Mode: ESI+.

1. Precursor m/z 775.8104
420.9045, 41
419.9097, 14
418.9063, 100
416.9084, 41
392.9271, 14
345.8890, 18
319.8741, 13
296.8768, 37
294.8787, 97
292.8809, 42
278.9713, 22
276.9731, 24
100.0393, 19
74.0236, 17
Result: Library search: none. Formula: undetermined. Low-mass fragments fit 100.0393 C4H6NO2+, 74.0236 C2H4NO2+. It comes off at 7.4 min.

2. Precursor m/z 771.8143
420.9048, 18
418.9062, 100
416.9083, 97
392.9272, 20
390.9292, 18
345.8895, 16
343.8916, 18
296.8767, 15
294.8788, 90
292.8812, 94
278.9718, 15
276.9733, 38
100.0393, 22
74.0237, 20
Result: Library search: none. Formula: undetermined. Low-mass fragments fit 100.0393 C4H6NO2+, 74.0237 C2H4NO2+. It comes off at 7.4 min.

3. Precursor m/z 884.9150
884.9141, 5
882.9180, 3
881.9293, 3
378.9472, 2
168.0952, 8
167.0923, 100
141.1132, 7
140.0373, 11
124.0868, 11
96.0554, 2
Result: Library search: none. Formula: undetermined. Low-mass fragments fit 141.1132 C6H13N4+, 124.0868 C6H10N3+. It comes off at 7.5 min.

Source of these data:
Source: Suberea (sponge)
Material: frozen sponge tissue
Extract: dichloromethane-methanol (1:1)
Method: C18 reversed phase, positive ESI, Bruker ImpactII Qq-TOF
Setting: Solomon Islands
Data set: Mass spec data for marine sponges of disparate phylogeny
